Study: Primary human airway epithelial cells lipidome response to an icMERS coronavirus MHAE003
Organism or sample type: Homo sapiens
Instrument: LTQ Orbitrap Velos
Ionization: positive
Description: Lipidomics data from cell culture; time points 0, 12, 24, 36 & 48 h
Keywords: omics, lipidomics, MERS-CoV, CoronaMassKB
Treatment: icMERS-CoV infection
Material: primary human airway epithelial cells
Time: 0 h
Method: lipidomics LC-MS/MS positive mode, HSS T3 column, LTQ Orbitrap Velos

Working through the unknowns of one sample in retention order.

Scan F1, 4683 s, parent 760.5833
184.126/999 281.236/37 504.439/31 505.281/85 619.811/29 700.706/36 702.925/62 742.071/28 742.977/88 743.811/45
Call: Best ion formula, uncertain: C42H83NO8P+. Likely class: Glycerophospholipids.

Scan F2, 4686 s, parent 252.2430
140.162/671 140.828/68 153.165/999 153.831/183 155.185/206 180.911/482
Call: The ion is C15H30N3+. A better scan would help confirm this. Some main peaks are unassigned, so the spectrum may be mixed.

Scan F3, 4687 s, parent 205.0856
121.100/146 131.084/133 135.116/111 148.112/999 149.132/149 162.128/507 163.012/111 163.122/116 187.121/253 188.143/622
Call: Best ion formula, uncertain: C12H13O3+. A better scan would help confirm this.

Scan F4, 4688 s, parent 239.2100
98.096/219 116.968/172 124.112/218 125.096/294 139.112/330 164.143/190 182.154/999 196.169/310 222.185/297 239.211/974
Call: Ion C14H27N2O+, likely [M+H]+ of C14H26N2O; structure open.
Assigned peaks: m/z 98.096 C6H12N+; m/z 124.112 C8H14N+; m/z 125.096 C8H13O+; m/z 139.112 C9H15O+; m/z 164.143 C11H18N+ (C3H9NO lost); m/z 182.154 C11H20NO+ (C3H7N lost); m/z 196.169 C12H22NO+ (C2H5N lost); m/z 222.185 C14H24NO+ (NH3 lost); m/z 239.211 precursor

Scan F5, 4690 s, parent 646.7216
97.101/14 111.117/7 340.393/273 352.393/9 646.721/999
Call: Best ion formula, uncertain: C45H92N+.
Assigned peaks: m/z 97.101 C7H13+; m/z 340.393 C23H50N+; m/z 646.721 precursor
Possible structures for C45H91N [M+H]+ (probability): CCCCCCCCC=CCCCCCCCCCCCCN(C)CCCCCCCCCCCCCCCCCCCCCC (in silico), p=0.11; something else, p=0.89

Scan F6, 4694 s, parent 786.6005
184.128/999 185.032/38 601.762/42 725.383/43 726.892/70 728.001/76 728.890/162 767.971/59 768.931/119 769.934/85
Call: Best ion formula, uncertain: C44H85NO8P+. Some main peaks are unassigned, so the spectrum may be mixed.

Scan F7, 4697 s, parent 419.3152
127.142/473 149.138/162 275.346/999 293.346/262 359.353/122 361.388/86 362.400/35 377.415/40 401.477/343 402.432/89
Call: Best ion formula, uncertain: C26H43O4+. A better scan would help confirm this. Some main peaks are unassigned, so the spectrum may be mixed.

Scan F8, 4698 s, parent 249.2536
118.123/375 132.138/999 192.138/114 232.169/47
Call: Low-mass fragments fit 132.138 C7H18NO+, 118.123 C6H16NO+.

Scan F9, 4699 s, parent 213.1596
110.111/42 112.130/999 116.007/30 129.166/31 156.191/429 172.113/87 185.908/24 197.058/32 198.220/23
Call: The ion is C11H21N2O2+. A better scan would help confirm this. Some main peaks are unassigned, so the spectrum may be mixed.

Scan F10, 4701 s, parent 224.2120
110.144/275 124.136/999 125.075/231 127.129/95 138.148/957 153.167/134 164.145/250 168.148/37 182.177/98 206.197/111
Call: The ion is C13H26N3+. A better scan would help confirm this. Some main peaks are unassigned, so the spectrum may be mixed.

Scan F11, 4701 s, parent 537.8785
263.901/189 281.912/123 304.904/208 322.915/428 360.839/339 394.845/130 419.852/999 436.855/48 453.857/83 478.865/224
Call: Likely inorganic or metal-containing ion.

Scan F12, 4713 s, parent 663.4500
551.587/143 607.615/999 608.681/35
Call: The ion is C42H64O4P+. A better scan would help confirm this. Some main peaks are unassigned, so the spectrum may be mixed.

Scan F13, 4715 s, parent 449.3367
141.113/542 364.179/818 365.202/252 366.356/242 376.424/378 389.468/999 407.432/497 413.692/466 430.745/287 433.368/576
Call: Best ion formula, uncertain: C26H45N2O4+. A better scan would help confirm this. Some main peaks are unassigned, so the spectrum may be mixed.

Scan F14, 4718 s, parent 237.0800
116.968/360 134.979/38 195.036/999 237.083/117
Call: Reads as calcium adduct ion (CaC8H21O3S+).

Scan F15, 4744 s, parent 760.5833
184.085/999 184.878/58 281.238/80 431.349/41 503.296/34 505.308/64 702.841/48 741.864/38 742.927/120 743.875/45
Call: Best ion formula, uncertain: C42H83NO8P+. Likely class: Glycerophospholipids.

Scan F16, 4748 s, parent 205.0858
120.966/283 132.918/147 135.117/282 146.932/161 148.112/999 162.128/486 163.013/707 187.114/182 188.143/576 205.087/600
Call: The ion is C12H13O3+. May be an in-source fragment.

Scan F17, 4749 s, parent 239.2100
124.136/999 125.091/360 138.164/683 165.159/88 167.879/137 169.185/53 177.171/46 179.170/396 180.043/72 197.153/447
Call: The ion is C14H27N2O+. A better scan would help confirm this. Some main peaks are unassigned, so the spectrum may be mixed.

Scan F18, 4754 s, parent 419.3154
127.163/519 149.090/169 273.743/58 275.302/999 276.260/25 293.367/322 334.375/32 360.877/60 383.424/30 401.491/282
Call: Best ion formula, uncertain: C26H43O4+. A better scan would help confirm this. Some main peaks are unassigned, so the spectrum may be mixed.

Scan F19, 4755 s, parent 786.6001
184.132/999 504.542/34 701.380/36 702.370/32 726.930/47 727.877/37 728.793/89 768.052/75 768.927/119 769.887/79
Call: Best ion formula, uncertain: C44H85NO8P+. Likely class: Glycerophospholipids.
Assigned peaks: m/z 184.132 C10H18NO2+

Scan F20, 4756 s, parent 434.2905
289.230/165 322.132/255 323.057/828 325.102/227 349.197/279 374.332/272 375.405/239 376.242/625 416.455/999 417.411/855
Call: Best ion formula, uncertain: C25H40NO5+. A better scan would help confirm this. Some main peaks are unassigned, so the spectrum may be mixed.

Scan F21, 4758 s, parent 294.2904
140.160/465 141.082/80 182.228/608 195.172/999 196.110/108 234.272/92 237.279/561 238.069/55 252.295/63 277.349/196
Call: The ion is C18H36N3+. A better scan would help confirm this. Some main peaks are unassigned, so the spectrum may be mixed.

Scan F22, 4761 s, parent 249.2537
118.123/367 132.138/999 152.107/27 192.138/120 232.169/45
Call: Low-mass fragments fit 132.138 C7H18NO+, 118.123 C6H16NO+.

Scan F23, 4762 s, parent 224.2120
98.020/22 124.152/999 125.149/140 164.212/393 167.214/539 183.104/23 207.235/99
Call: The ion is C13H26N3+. A better scan would help confirm this. Some main peaks are unassigned, so the spectrum may be mixed.

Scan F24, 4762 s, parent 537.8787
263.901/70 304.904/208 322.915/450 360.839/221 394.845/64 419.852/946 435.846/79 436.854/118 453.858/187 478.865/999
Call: Likely inorganic or metal-containing ion.

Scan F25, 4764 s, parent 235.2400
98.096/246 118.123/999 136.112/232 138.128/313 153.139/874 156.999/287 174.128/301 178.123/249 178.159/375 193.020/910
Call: Possibly a dimer of the ion at 118.123. Low-mass fragments fit 118.123 C6H16NO+.

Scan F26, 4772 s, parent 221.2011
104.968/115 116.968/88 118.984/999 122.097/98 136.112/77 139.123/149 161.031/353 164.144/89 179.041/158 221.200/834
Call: Best ion formula, uncertain: C14H25N2+. This ion alone may not settle the call.

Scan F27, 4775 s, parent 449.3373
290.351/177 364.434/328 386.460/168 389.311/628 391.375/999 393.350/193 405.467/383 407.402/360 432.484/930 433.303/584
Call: Best ion formula, uncertain: C26H45N2O4+. A better scan would help confirm this.

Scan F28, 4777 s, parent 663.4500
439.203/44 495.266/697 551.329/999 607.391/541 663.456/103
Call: Likely Tris(2,4-di-tert-butylphenyl)phosphate, CC(C)(C)c1ccc(OP(=O)(Oc2ccc(C(C)(C)C)cc2C(C)(C)C)Oc2ccc(C(C)(C)C)cc2C(C)(C)C)c(C(C)(C)C)c1 (C42H63O4P, [M+H]+). Likely class: Organic phosphoric acids and derivatives.
Assigned peaks: m/z 439.203 C26H32O4P+; m/z 495.266 C30H40O4P+; m/z 551.329 C34H48O4P+; m/z 607.391 C38H56O4P+ (C4H8 lost); m/z 663.456 precursor
Possible structures for C42H63O4P [M+H]+ (probability): Tris(2,4-di-tert-butylphenyl)phosphate, CC(C)(C)c1ccc(OP(=O)(Oc2ccc(C(C)(C)C)cc2C(C)(C)C)Oc2ccc(C(C)(C)C)cc2C(C)(C)C)c(C(C)(C)C)c1, p=0.80; tris(3,5-ditert-butylphenyl) phosphate, CC(C)(C)c1cc(OP(=O)(Oc2cc(C(C)(C)C)cc(C(C)(C)C)c2)Oc2cc(C(C)(C)C)cc(C(C)(C)C)c2)cc(C(C)(C)C)c1, p=0.04; something else, p=0.16

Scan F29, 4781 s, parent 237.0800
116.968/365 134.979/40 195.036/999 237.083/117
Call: Reads as calcium adduct ion (CaC8H21O3S+).

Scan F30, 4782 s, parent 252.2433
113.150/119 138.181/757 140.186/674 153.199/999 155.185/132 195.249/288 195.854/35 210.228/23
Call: The ion is C15H30N3+. A better scan would help confirm this. Some main peaks are unassigned, so the spectrum may be mixed.

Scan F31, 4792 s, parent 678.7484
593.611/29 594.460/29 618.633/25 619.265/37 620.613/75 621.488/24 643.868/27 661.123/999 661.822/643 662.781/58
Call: Likely inorganic or metal-containing ion. A better scan would help confirm this.

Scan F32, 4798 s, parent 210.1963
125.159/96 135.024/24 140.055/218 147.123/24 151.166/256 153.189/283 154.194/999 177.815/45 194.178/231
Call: The ion is C12H24N3+. A better scan would help confirm this. Some main peaks are unassigned, so the spectrum may be mixed.

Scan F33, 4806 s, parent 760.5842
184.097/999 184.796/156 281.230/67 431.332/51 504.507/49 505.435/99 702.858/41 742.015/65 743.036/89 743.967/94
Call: Best ion formula, uncertain: C42H83NO8P+. Likely class: Glycerophospholipids.
Assigned peaks: m/z 184.097 C9H14NO3+; m/z 431.332 C24H48O4P+; m/z 505.435 C29H62O4P+

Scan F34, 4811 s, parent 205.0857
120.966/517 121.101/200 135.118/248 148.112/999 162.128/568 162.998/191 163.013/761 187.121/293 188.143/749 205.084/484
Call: Best ion formula, uncertain: C12H13O3+. This spectrum alone may not be enough to confirm it.
